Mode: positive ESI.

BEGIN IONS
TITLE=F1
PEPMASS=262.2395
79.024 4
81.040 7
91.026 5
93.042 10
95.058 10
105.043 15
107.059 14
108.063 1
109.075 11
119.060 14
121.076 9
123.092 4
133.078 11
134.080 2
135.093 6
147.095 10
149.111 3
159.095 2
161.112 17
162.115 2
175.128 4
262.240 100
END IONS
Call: Not annotated. Retention 3.3 min.

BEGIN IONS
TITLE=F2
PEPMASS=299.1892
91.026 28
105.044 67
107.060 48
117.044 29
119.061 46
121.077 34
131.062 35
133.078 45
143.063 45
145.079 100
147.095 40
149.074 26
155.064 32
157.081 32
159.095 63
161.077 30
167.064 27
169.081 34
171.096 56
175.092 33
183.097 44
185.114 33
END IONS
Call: Low-mass fragments fit 121.077 C7H9N2+, 107.060 C6H7N2+. Retention 3.4 min.

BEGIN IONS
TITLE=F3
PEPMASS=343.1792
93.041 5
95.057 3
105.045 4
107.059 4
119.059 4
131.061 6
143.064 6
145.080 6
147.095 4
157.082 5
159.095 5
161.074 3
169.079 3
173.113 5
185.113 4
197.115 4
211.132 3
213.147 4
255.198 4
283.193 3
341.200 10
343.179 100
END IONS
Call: Low-mass fragments fit 131.061 C8H7N2+, 105.045 C6H5N2+. Retention 3.4 min.

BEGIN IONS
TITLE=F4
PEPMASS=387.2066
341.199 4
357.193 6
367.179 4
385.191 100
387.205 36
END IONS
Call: Ranked ion formulas (unconfirmed): C17H31N4O4S+ (65% of fragment height). The first would be C17H30N4O4S as [M+H]+. Retention 3.4 min.

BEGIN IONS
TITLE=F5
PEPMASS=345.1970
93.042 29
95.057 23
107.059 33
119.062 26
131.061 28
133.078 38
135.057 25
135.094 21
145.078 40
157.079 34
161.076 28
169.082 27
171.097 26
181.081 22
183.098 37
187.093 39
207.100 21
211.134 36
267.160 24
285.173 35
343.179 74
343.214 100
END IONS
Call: Low-mass fragments fit 131.061 C8H7N2+. Retention 3.5 min.

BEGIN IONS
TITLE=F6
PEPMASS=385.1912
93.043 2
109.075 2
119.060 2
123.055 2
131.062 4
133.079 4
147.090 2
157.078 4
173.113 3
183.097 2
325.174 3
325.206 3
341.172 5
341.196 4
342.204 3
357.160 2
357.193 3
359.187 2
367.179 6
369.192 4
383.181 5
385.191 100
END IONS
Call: Mass differences fit H2O to 367.179, C2H4 to 357.160. Low-mass fragments fit 123.055 C6H7N2O+, 119.060 C7H7N2+. Retention 3.5 min.

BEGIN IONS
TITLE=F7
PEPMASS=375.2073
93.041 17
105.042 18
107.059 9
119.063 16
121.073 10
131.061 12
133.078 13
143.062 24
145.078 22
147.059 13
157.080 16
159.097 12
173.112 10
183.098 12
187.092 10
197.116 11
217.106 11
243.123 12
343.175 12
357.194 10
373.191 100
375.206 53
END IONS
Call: Ion formula probably C24H27N2O2+. Retention 3.5 min.

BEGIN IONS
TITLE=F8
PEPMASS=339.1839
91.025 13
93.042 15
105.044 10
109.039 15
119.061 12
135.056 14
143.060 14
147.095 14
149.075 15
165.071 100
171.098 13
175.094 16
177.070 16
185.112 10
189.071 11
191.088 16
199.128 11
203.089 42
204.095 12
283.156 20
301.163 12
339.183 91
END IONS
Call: Low-mass fragments fit 143.060 C9H7N2+, 119.061 C7H7N2+, 105.044 C6H5N2+. Retention 3.6 min.

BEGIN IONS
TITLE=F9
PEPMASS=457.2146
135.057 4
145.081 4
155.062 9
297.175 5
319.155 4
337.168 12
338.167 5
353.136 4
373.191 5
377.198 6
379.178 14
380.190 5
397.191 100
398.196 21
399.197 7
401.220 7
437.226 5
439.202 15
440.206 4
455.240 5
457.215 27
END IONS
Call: Mass differences fit H2O to 439.202, C2H4O2 to 397.191. Ranked ion formulas (unconfirmed): C25H30FN2O5+ (78% of fragment height). Retention 3.6 min.

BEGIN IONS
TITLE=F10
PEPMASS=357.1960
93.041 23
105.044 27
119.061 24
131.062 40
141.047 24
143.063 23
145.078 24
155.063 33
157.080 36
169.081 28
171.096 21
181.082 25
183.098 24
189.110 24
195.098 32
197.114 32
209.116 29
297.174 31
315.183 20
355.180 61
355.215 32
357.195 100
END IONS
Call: Mass differences fit C2H4O2 to 297.174. Retention 3.7 min.

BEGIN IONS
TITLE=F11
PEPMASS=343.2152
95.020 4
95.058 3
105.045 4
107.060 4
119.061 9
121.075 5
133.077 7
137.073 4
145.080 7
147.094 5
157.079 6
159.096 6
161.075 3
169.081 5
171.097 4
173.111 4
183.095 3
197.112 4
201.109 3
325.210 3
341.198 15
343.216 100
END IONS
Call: Low-mass fragments fit 105.045 C6H5N2+. Retention 3.7 min.

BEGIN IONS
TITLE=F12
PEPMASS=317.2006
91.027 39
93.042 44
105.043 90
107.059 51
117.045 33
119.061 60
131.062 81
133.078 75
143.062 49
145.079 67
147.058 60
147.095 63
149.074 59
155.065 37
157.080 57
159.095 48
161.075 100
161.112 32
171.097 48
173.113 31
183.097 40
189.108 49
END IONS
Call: Low-mass fragments fit 119.061 C7H7N2+, 117.045 C7H5N2+. Retention 3.8 min.

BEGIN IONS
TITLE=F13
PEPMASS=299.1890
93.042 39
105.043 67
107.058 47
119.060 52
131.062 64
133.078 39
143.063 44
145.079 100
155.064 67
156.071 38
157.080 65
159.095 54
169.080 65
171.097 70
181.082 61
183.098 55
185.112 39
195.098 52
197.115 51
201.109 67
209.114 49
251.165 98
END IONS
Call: Unassigned. Retention 3.8 min.

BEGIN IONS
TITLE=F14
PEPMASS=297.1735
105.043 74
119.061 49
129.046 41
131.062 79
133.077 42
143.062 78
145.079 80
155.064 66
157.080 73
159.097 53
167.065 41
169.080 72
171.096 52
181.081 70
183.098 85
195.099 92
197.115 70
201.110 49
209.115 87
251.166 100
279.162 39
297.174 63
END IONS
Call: Mass differences fit H2O to 279.162. Low-mass fragments fit 119.061 C7H7N2+. Retention 3.8 min.

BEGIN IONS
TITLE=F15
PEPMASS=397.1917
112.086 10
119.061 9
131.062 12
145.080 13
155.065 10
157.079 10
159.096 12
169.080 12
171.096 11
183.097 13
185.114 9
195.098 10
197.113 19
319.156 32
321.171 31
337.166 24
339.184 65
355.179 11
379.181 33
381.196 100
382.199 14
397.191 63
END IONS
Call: Mass differences fit H2O to 379.181, C2H2O to 355.179. Low-mass fragments fit 119.061 C7H7N2+. Retention 3.8 min.

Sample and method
Source: Sarcophyton glaucum
MS platform: maXis
Preparation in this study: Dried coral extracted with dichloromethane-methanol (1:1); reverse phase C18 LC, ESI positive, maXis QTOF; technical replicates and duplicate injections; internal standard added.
Sample metadata: method: C18 reverse phase, ESI positive, maXis; latitude and longitude as deposited: 6.98 N, 134.22 E; extract: dichloromethane-methanol (1:1); material: soft coral crude extract; setting: Peleliu; strain: S. glaucum clade F
Data set: Sarcophyton coral samples from Palau
